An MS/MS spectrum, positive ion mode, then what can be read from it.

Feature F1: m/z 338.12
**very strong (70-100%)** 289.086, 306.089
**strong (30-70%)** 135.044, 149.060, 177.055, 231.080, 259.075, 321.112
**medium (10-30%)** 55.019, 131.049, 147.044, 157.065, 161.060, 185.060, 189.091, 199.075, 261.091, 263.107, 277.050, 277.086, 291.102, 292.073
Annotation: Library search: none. No formula scored well. tR 5.0 min.

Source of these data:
Sample origin: Euphorbiaceae
MS platform: Q-Exactive Plus
Preparation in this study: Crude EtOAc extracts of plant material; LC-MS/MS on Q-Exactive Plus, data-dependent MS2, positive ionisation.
Setting: New Caledonia
Material: plant crude extract
Method: Q-Exactive Plus, ddMS2, positive mode
Extract: ethyl acetate
Title: New Caledonian Euphorbiaceae part2
MassIVE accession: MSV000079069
